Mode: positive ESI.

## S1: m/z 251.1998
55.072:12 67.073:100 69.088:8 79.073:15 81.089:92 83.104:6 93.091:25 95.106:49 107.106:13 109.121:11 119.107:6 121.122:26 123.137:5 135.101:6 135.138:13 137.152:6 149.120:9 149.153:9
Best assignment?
Low-mass fragments fit 119.107 C6H15O2+. Formula: undetermined. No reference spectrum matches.

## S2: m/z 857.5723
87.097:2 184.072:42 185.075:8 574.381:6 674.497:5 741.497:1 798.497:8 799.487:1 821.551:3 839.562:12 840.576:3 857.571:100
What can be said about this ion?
Precursor loses H2O to 839.562, C3H9N to 798.497. Formula: undetermined. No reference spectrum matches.

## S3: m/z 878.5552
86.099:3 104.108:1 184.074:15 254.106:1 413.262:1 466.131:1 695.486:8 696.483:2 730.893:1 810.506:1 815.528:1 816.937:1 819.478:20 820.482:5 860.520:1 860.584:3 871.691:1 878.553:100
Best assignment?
Precursor loses C3H9N to 819.478. Low-mass fragments fit 104.108 C5H14NO+. Formula: undetermined. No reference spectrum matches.

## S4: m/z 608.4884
67.056:4 69.070:5[C5H9+] 81.070:7[C6H9+] 83.086:3 95.085:14[C7H11+] 109.100:6[C8H13+] 113.095:5[C7H13O+] 123.116:9[C9H15+] 137.134:4 195.136:4 209.154:6[C13H21O2+] 243.208:3 277.215:5[C18H29O2+] 279.231:100[C18H31O2+] 280.236:6 403.353:7 447.347:9[C28H47O4+] 573.448:13[C36H61O5+ loss of H2O + NH3]
Best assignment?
Tentative composition C36H66NO6+.

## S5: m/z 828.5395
124.999:4[C2H6O4P+] 184.072:71[C5H15NO4P+] 792.523:4 810.525:14[C44H77NO10P+ loss of H2O] 828.537:100[C44H79NO11P+ (precursor)]
Identity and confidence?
C44H79NO11P+; most likely C44H78NO11P as [M+H]+. No structure assigned. Likely class: Glycerophospholipids.
Ranked candidates for C44H78NO11P [M+H]+: CCCCCC=CCC1C(=CC2OC2CCCC(=O)OC(COC(=O)CCCCCCCCCCCCCCC)COP(=O)([O-])OCC[N+](C)(C)C)C(=O)CC1O: 0.41 | CCCCCCC=CCCCCCCCC(=O)OCC(COP(=O)([O-])OCC[N+](C)(C)C)OC(=O)CCCC=CCC1C(=O)CC(O)C1C=CC(O)CCCCC: 0.03 | other: 0.56

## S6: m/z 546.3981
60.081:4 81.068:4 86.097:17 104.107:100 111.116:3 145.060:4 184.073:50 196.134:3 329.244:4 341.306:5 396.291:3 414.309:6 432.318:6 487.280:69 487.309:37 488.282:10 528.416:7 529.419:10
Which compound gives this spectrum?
Low-mass fragments fit 104.107 C5H14NO+, 86.097 C5H12N+. Commonly read as 104.107 (choline), though other structures fit. Formula: undetermined. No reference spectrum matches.

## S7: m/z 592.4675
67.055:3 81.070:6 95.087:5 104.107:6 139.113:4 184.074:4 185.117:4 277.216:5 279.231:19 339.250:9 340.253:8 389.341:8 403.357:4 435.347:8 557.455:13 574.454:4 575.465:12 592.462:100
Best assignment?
Precursor loses H2O to 574.454. Ranked ion formulas (unconfirmed): C34H62N3O5+ 0.56. If right, neutral C34H61N3O5, [M+H]+. Assuming C34H62N3O5+: assigned ions: 574.454 C34H60N3O4+, 435.347 C27H47O4+, 403.357 C27H47O2+, 389.341 C26H45O2+, 339.250 C20H35O4+, 279.231 C18H31O2+, 277.216 C18H29O2+, 185.117 C10H17O3+, 184.074 C12H10NO+, 104.107 C5H14NO+, 81.070 C6H9+, 67.055 C5H7+. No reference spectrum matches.

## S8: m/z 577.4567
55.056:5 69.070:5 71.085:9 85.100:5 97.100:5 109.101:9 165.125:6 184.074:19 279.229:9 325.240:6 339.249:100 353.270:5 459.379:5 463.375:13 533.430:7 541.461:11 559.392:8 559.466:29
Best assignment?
Low-mass fragments fit 109.101 C8H13+, 97.100 C7H13+, 85.100 C6H13+, 71.085 C5H11+, 69.070 C5H9+. Formula: undetermined. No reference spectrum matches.

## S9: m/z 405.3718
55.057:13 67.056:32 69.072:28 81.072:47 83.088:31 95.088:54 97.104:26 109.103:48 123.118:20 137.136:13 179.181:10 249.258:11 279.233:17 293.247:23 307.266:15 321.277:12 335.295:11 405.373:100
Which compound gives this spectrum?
Formula: undetermined. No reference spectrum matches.

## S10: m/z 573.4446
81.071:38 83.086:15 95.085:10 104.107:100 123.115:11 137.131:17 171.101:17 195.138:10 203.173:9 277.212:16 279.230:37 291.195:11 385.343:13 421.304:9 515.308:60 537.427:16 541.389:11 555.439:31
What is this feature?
Precursor loses 2 H2O to 537.427. Low-mass fragments fit 104.107 C5H14NO+, 95.085 C7H11+, 83.086 C6H11+, 81.071 C6H9+. Commonly read as 104.107 (choline), though other structures fit. Formula: undetermined. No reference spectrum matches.

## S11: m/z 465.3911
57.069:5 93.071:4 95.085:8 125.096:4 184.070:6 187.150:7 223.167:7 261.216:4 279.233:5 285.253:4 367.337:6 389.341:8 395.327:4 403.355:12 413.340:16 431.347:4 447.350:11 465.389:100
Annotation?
Low-mass fragments fit 95.085 C7H11+, 93.071 C7H9+, 57.069 C4H9+. Formula: undetermined. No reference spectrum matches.

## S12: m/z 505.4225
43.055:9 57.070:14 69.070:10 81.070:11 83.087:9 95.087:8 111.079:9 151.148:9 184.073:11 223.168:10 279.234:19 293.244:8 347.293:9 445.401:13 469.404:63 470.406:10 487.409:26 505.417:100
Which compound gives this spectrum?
Precursor loses 2 H2O to 469.404, C2H4O2 to 445.401. Low-mass fragments fit 151.148 C11H19+, 81.070 C6H9+, 69.070 C5H9+, 57.070 C4H9+, 43.055 C3H7+. Formula: undetermined. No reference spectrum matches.

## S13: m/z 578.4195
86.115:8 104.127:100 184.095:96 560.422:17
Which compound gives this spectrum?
The ion is C30H61NO7P+. A better scan would help confirm this.

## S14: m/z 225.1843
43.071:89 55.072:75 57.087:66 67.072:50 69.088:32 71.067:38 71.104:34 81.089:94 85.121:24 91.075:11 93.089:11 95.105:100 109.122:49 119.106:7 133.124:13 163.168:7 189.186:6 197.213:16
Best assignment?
Low-mass fragments fit 119.106 C6H15O2+, 91.075 C4H11O2+. Formula: undetermined. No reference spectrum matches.

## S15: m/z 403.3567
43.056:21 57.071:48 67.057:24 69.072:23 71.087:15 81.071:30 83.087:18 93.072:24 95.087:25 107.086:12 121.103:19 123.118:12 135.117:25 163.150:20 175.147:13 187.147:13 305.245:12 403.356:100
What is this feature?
The ion is C27H47O2+. A better scan would help confirm this.

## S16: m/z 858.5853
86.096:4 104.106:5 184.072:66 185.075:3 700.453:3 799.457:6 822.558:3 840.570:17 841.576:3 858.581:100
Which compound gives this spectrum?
Precursor loses H2O to 840.570. Low-mass fragments fit 104.106 C5H14NO+, 86.096 C5H12N+. Formula: undetermined. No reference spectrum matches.

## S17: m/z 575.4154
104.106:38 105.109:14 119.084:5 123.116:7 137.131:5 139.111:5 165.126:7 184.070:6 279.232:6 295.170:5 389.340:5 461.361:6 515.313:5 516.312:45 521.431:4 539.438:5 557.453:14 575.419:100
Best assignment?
Precursor loses HCl to 539.438. Low-mass fragments fit 104.106 C5H14NO+. Commonly read as 104.106 (choline), though other structures fit. Formula: undetermined. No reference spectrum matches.

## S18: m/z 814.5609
86.096:3 184.073:100[C5H15NO4P+] 185.077:5 778.537:62[C44H77NO8P+ loss of 2 H2O] 779.539:6 796.547:75[C44H79NO9P+ loss of H2O] 797.544:7 814.557:22[C44H81NO10P+ (precursor)]
What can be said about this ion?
Tentative composition C44H81NO10P+. Likely class: Glycerophospholipids.

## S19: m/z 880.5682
86.097:2[C5H12N+] 124.999:1[C2H6O4P+] 184.072:8[C5H15NO4P+] 459.345:1 610.861:1 616.458:1 684.415:1 695.487:1 697.497:8 698.492:1 821.489:15[C45H74O11P+ loss of C3H9N] 822.496:2[C44H73NO11P+ loss of C4H10] 862.551:2[C48H81NO10P+ loss of H2O] 862.589:1 863.547:1[C48H80O11P+ loss of NH3] 880.564:100[C48H83NO11P+ (precursor)]
What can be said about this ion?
Tentative composition C48H83NO11P+. Likely class: Glycerophospholipids.

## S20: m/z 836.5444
86.096:6[C5H12N+] 104.106:1[C5H14NO+] 141.066:1 184.072:19 185.077:2 186.075:3 407.136:3 520.336:3 580.293:1 653.474:17 654.479:1 678.443:2 777.466:18[C41H71NaO10P+ loss of C3H9N] 778.474:3 800.523:4 818.551:3 832.217:1 836.539:100[C44H80NNaO10P+ (precursor)]
Which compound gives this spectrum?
Tentative composition C44H80NNaO10P+. Another ion of the same compound would help confirm this.

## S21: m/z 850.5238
86.099:3 93.075:1 95.088:1 121.102:1 146.985:1[C4H4O4P+] 184.074:8 185.079:1 197.080:1 414.269:2 459.344:4 460.348:1 667.455:12 791.447:23[C41H69NaO11P+ loss of C3H9N] 792.452:3 832.503:1 850.520:100[C44H78NNaO11P+ (precursor)]
Which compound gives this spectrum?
C44H78NNaO11P+; most likely C44H78NO11P as [M+Na]+. No structure assigned. Likely class: Glycerophospholipids.
Ranked candidates for C44H78NO11P [M+Na]+: CCCCCC=CCC1C(=CC2OC2CCCC(=O)OC(COC(=O)CCCCCCCCCCCCCCC)COP(=O)([O-])OCC[N+](C)(C)C)C(=O)CC1O: 0.25 | CCCCCC=CCC=CCCCCCCCC(=O)OCC(COP(=O)([O-])OCC[N+](C)(C)C)OC(=O)CC=CCC1C(O)CC(O)C1C=CC(O)CCCCC: 0.07 | CCCCCC=CCC=CCCCCCCCC(=O)OC(COC(=O)CC=CCC1C(O)CC(O)C1C=CC(O)CCCCC)COP(=O)([O-])OCC[N+](C)(C)C: 0.06 | other: 0.62

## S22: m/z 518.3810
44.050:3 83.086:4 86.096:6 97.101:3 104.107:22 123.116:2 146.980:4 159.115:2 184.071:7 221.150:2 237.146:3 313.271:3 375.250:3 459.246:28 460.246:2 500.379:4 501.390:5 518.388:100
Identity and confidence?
Low-mass fragments fit 104.107 C5H14NO+, 97.101 C7H13+, 86.096 C5H12N+, 83.086 C6H11+, 44.050 C2H6N+. Commonly read as 104.107 (choline), though other structures fit. Formula: undetermined. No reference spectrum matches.

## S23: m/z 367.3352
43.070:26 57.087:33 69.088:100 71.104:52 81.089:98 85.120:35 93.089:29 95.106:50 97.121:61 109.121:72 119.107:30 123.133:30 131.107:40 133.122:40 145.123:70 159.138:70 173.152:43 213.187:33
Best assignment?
Low-mass fragments fit 159.138 C9H19O2+, 145.123 C8H17O2+, 133.122 C7H17O2+, 131.107 C7H15O2+, 119.107 C6H15O2+. Formula: undetermined. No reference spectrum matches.

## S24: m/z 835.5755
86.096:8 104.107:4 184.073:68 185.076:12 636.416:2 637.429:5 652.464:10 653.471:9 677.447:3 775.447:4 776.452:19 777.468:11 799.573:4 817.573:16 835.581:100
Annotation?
Low-mass fragments fit 104.107 C5H14NO+, 86.096 C5H12N+. Formula: undetermined. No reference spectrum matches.

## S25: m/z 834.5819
86.096:4[C5H12N+] 184.073:82[C5H15NO4P+] 185.073:4 636.424:8[C32H63NO9P+] 651.457:6[C34H68O9P+] 676.453:2 775.451:11 798.563:4[C44H81NO9P+ loss of 2 H2O] 816.570:13[C44H83NO10P+ loss of H2O] 834.578:100[C44H85NO11P+ (precursor)]
Identity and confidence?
Probably PC 36:2;O3, C44H84NO11P, as [M+H]+.

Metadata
Species: Homo sapiens
Acquired on: 6545 Q-TOF LC/MS
Title: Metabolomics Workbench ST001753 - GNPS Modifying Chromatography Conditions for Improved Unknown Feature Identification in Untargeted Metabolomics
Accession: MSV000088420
